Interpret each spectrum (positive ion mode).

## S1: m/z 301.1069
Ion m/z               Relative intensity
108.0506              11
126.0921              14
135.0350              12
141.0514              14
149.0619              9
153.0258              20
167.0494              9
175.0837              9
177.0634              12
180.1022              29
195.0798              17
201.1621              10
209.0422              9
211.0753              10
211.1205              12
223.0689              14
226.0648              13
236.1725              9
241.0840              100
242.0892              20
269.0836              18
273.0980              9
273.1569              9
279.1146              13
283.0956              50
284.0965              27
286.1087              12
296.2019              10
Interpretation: Ion formula probably C17H17O5+. Much of the strong signal is not assigned to this ion. tR 2.7 min.

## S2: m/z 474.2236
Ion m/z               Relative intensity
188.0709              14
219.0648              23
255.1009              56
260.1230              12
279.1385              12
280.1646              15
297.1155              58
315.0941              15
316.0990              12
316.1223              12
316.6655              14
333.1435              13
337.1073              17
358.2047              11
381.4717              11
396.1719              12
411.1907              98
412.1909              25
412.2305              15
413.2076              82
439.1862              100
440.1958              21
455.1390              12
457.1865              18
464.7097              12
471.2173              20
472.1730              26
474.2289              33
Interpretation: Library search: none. No confident formula. Losses from the precursor: H2O + NH3 to 439.1862, C6H6 to 396.1719. tR 2.7 min.

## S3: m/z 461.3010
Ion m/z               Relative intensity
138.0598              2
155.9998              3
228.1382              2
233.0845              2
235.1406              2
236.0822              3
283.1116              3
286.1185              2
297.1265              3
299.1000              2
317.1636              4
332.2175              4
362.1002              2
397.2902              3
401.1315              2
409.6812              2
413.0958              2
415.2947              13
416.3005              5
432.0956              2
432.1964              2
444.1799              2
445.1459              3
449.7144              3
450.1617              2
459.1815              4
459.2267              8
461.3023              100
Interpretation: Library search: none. No confident formula. Losses from the precursor: CH2O2 to 415.2947. tR 2.6 min.

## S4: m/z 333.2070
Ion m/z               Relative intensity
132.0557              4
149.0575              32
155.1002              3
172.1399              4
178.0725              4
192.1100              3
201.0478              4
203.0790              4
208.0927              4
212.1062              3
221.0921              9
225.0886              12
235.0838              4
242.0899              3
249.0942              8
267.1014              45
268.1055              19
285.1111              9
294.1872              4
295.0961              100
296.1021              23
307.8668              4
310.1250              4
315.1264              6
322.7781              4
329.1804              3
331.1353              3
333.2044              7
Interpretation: Ion formula probably C20H29O4+. Another ion of the same compound would help confirm this. Much of the strong signal is not assigned to this ion. tR 2.8 min.

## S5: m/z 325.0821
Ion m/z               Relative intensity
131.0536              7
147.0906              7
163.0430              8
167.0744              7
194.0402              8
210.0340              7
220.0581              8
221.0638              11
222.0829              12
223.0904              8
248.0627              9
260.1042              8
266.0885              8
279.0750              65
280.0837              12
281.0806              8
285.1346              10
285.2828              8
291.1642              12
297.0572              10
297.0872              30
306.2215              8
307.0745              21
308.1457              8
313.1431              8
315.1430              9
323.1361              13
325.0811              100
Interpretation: Ion formula probably C17H13N2O5+. tR 2.7 min.

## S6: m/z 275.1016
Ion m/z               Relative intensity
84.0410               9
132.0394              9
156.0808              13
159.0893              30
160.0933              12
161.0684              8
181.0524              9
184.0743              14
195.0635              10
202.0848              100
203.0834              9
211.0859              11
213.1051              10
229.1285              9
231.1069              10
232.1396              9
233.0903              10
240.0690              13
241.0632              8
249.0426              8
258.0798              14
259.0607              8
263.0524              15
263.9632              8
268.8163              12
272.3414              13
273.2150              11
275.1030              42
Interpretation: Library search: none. Tentative formulas, best first: C14H15N2O4+ 0.42. Losses from the precursor: CH2O2 + H2O to 211.0859. By mass alone: 156.0808 C11H10N+. tR 2.1 min.

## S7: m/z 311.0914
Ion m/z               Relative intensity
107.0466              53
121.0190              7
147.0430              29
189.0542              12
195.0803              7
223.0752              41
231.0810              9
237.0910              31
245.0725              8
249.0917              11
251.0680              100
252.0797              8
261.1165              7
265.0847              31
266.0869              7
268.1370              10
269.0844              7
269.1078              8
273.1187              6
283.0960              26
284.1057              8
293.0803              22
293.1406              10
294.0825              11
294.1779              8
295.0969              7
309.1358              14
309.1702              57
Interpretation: Likely formula C18H14O5 ([M+H]+, ion C18H15O5+). Estimated probability 0.76. tR 2.8 min.
Annotated peaks: 147.0430: C9H7O2+; 189.0542: C11H9O3+; 195.0803: C14H11O+; 223.0752: C15H11O2+ loss of C3H4O3; 231.0810: C17H11O+ loss of CH4O4; 237.0910: C16H13O2+ loss of C2H2O3; 249.0917: C17H13O2+ loss of CH2O3; 251.0680: C16H11O3+ loss of C2H4O2; 265.0847: C17H13O3+ loss of CH2O2; 283.0960: C17H15O4+ loss of CO; 293.0803: C18H13O4+ loss of H2O

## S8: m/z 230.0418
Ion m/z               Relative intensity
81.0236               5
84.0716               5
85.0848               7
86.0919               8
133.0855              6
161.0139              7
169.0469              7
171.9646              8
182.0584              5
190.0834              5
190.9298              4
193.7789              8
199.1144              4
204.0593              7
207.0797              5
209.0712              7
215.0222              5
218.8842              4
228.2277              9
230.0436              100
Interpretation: Ion formula C10H9NNaO4+; adduct and structure open. Another ion of the same compound would help confirm this. tR 2.1 min.

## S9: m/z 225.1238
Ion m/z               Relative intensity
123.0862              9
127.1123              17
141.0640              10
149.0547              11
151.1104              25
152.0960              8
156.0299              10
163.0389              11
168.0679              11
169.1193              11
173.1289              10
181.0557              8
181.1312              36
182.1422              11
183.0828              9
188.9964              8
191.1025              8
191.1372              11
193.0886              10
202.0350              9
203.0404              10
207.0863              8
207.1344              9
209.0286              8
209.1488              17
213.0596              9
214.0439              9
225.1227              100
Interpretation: Ion formula probably C11H17N2O3+. The call may need more than this one scan. tR 2.7 min.

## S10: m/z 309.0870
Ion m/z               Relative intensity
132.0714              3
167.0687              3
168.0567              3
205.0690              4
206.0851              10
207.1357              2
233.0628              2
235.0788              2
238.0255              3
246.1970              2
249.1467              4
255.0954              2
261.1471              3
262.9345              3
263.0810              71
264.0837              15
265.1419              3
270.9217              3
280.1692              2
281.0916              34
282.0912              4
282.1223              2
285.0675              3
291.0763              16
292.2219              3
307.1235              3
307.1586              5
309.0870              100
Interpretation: Likely formula C17H12N2O4 ([M+H]+, ion C17H13N2O4+). Estimated probability 0.85. tR 3.1 min.
Annotated peaks: 263.0810: C16H11N2O2+ loss of CH2O2; 281.0916: C16H13N2O3+ loss of CO; 291.0763: C17H11N2O3+ loss of H2O; 309.0870: precursor
Chance of each structure for C17H12N2O4 [M+H]+: Flazin, O=C(O)c1cc2c([nH]c3ccccc32)c(-c2ccc(CO)o2)n1 (0.46); none of these (0.54)

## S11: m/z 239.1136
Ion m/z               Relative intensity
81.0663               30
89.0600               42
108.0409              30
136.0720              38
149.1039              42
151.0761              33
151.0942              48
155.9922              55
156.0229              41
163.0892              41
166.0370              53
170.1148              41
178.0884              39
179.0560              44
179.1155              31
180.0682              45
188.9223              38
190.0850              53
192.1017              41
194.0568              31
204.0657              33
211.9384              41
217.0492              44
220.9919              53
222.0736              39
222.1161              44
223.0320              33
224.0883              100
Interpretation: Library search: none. No confident formula. Losses from the precursor: C2H7N to 194.0568. By mass alone: 89.0600 C4H9O2+. tR 0.5 min.

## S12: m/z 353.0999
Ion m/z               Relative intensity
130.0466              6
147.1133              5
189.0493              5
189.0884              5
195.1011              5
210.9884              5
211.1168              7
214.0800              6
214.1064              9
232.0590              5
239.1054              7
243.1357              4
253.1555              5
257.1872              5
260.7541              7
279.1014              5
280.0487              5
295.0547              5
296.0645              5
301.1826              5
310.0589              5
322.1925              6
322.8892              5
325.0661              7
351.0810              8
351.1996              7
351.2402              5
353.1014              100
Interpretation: Ion formula probably C18H18NaO6+. Another ion of the same compound would help confirm this. tR 2.8 min.

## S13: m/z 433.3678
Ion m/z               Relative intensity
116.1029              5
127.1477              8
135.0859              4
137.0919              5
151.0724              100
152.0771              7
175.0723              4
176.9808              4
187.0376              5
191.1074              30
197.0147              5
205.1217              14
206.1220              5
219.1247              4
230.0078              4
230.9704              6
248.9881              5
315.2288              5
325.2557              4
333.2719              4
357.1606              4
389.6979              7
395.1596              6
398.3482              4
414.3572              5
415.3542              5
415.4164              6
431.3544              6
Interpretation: Ion formula probably C28H49O3+. tR 5.6 min.

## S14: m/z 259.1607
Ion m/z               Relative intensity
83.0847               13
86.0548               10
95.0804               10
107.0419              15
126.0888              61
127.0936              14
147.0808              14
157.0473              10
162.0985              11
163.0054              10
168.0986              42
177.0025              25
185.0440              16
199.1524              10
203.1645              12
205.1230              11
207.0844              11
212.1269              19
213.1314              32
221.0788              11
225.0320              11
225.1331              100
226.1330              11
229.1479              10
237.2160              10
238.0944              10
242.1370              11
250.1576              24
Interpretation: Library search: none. No confident formula. Losses from the precursor: CH2O to 229.1479, C3H9NO2 to 168.0986. tR 2.8 min.

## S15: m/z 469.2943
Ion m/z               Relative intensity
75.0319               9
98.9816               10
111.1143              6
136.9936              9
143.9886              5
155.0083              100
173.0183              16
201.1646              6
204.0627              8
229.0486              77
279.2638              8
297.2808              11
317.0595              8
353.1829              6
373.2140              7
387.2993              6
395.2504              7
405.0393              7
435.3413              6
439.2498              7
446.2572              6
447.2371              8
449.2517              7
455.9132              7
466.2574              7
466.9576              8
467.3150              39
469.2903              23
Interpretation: Ion formula C22H46O8P+; adduct and structure open. This scan alone may not settle the call. tR 4.7 min.

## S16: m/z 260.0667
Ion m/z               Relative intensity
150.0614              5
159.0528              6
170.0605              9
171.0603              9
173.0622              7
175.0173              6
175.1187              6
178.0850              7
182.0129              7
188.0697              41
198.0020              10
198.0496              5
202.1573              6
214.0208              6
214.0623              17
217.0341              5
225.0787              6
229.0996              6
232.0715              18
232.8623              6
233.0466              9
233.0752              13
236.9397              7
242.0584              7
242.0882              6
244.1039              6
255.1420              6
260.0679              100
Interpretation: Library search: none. No confident formula. Losses from the precursor: CO to 232.0715, CH2O2 to 214.0623. tR 2.1 min.

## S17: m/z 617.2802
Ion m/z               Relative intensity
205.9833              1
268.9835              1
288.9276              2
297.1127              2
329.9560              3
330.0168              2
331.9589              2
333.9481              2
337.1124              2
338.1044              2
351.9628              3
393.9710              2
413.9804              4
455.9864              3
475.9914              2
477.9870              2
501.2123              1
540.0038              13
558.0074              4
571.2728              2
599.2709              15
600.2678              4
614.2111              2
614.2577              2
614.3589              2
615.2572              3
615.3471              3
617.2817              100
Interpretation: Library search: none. No confident formula. Losses from the precursor: H2O to 599.2709, CH2O2 to 571.2728. tR 2.5 min.

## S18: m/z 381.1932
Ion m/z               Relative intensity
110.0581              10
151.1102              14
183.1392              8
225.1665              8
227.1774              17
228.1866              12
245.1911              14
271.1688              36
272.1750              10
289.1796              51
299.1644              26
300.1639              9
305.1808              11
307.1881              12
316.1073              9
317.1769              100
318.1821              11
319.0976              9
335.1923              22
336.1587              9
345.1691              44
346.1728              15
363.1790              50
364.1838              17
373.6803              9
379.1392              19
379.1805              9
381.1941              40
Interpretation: Ion formula probably C20H29O7+. The call may need more than this one scan. Estimated probability 0.74. tR 2.5 min.
Annotated peaks: 151.1102: C10H15O+; 227.1774: C17H23+; 245.1911: C17H25O+; 271.1688: C18H23O2+; 289.1796: C18H25O3+ loss of C2H4O4; 299.1644: C19H23O3+ loss of CH6O4; 307.1881: C18H27O4+ loss of C2H2O3; 345.1691: C20H25O5+ loss of 2 H2O; 363.1790: C20H27O6+ loss of H2O

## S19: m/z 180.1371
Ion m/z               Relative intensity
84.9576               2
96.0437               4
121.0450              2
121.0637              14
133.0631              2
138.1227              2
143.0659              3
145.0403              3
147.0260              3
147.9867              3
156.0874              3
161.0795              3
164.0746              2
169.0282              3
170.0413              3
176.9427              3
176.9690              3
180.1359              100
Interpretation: Ion formula probably C11H18NO+. This scan alone may not settle the call. tR 0.5 min.

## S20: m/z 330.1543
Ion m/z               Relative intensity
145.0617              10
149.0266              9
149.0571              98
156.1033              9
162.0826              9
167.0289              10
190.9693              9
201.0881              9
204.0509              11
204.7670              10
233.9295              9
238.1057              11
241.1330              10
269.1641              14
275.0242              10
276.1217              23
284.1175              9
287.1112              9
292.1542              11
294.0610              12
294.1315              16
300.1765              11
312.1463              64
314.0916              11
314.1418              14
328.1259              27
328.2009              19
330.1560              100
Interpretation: Ion formula probably C15H24NO7+. tR 0.4 min.

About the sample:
Source: Homo sapiens
MS platform: maXis
Study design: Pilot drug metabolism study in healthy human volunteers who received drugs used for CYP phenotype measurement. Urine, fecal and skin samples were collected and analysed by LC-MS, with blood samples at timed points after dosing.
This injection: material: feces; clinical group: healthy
Data set: DrugMetabolism
MassIVE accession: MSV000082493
